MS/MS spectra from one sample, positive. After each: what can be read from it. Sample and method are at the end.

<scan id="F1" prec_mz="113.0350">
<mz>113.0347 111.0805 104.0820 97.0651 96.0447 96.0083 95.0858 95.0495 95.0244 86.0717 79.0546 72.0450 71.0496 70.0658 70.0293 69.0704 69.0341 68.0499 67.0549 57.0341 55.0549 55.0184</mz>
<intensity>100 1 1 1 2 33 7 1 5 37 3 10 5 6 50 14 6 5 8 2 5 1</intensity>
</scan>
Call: Likely Uracil, O=c1cc[nH]c(=O)[nH]1 (C4H4N2O2, [M+H]+). Observed at 11 s.

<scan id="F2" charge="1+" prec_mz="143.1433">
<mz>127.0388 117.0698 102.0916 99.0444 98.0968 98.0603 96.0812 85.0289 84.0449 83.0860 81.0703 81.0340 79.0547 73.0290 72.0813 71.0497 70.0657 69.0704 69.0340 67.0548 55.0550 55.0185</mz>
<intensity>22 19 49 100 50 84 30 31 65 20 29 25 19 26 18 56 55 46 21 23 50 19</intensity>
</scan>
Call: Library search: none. Formula: undetermined. Low-mass fragments fit 98.0968 C6H12N+, 83.0860 C6H11+, 72.0813 C4H10N+, 71.0497 C4H7O+, 70.0657 C4H8N+, 69.0704 C5H9+, 55.0550 C4H7+. Commonly read as 70.0657 (proline immonium), though other structures fit. Observed at 11 s.

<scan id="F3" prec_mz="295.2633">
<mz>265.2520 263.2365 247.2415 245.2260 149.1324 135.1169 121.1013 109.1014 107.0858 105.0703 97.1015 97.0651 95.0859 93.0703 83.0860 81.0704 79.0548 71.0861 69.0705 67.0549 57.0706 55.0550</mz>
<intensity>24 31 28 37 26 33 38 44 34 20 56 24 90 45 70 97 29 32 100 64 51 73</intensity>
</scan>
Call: Tentatively the lipid FA 18:1;O methyl ester (C19H36O3, [M+H-H2O]+). Confidence 0.66. Observed at 12 s.
Peak formulas, by exact mass: m/z 265.2520 C18H33O+ loss of CH2O; m/z 263.2365 C18H31O+ loss of CH4O; m/z 247.2415 C18H31+ loss of CH4O2; m/z 245.2260 C18H29+ loss of CH6O2; m/z 149.1324 C11H17+ loss of C8H18O2; m/z 135.1169 C10H15+ loss of C9H20O2; m/z 121.1013 C9H13+ loss of C10H22O2; m/z 109.1014 C8H13+ loss of C11H22O2; m/z 107.0858 C8H11+ loss of C11H24O2; m/z 105.0703 C8H9+ loss of C11H26O2; m/z 97.1015 C7H13+ loss of C12H22O2; m/z 97.0651 C6H9O+ loss of C13H26O; m/z 95.0859 C7H11+; m/z 93.0703 C7H9+; m/z 83.0860 C6H11+; m/z 81.0704 C6H9+; m/z 79.0548 C6H7+; m/z 71.0861 C5H11+; m/z 69.0705 C5H9+; m/z 67.0549 C5H7+; m/z 57.0706 C4H9+; m/z 55.0550 C4H7+

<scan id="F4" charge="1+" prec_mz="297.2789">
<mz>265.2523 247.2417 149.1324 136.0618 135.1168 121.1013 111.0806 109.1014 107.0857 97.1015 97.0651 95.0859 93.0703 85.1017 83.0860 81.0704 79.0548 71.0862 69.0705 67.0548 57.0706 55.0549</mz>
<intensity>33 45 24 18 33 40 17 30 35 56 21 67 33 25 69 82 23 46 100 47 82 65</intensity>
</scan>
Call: Tentatively the lipid FA 18:1 methyl ester (C19H36O2, [M+H]+). Confidence 0.64. Observed at 12 s.
Peak formulas, by exact mass: m/z 265.2523 C18H33O+ loss of CH4O; m/z 247.2417 C18H31+ loss of CH6O2; m/z 149.1324 C11H17+ loss of C8H20O2; m/z 135.1168 C10H15+ loss of C9H22O2; m/z 121.1013 C9H13+ loss of C10H24O2; m/z 111.0806 C7H11O+ loss of C12H26O; m/z 109.1014 C8H13+ loss of C11H24O2; m/z 107.0857 C8H11+ loss of C11H26O2; m/z 97.1015 C7H13+; m/z 97.0651 C6H9O+; m/z 95.0859 C7H11+; m/z 93.0703 C7H9+; m/z 85.1017 C6H13+; m/z 83.0860 C6H11+; m/z 81.0704 C6H9+; m/z 79.0548 C6H7+; m/z 71.0862 C5H11+; m/z 69.0705 C5H9+; m/z 67.0548 C5H7+; m/z 57.0706 C4H9+; m/z 55.0549 C4H7+

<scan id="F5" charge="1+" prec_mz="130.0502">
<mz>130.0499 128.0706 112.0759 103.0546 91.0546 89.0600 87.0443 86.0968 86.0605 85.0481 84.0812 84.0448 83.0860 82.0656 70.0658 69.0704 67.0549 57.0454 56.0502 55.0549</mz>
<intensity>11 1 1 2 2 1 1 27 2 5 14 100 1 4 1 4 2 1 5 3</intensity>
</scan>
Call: [M+H]+ of C5H7NO3; probably Pyroglutamic acid, O=C1CCC(C(=O)O)N1 or a near isomer. Confidence 0.77. Observed at 12 s.
Peak formulas, by exact mass: m/z 130.0499 C5H8NO3+ precursor; m/z 84.0448 C4H6NO+ loss of CH2O2; m/z 56.0502 C3H6N+ loss of C2H2O3
Chance of each structure for C5H7NO3 [M+H]+: Pyroglutamic acid, O=C1CCC(C(=O)O)N1, p=38%; 4-hydroxy-2,3-dihydro-1H-pyrrole-2-carboxylic acid, O=C(O)C1CC(O)=CN1, p=3%; none of these, p=59%

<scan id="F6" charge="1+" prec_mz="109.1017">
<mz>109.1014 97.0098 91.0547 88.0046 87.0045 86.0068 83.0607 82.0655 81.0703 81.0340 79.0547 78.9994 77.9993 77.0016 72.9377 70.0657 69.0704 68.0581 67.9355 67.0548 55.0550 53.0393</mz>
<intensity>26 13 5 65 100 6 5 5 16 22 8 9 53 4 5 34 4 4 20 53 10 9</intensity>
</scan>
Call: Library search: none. Formula: undetermined. Losses from the precursor: C2H4 to 81.0703, C3H6 to 67.0548. Low-mass fragments fit 81.0703 C6H9+, 79.0547 C6H7+, 67.0548 C5H7+, 55.0550 C4H7+, 53.0393 C4H5+. Observed at 13 s.

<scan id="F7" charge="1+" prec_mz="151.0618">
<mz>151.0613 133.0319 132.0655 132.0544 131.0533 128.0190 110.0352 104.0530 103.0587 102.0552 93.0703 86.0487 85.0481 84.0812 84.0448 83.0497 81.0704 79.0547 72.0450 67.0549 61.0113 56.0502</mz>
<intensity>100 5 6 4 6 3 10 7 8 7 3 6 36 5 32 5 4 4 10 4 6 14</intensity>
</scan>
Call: C6H7N4O+; most likely C6H6N4O as [M+H]+. No structure assigned. Observed at 14 s.

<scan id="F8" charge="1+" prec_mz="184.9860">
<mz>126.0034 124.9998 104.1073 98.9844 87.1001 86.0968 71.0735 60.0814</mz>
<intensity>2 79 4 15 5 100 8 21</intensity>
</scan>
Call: Likely inorganic or metal-containing ion. A better scan would help confirm this. Confidence 0.78. Observed at 14 s.

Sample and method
Organism: Mus musculus
Instrument: Q Exactive Plus
Material: large intestine tissue
Intestine segment position: A
Time: 10 days of treatment
Health: uninfected
Treatment: none (uninfected)
Dataset: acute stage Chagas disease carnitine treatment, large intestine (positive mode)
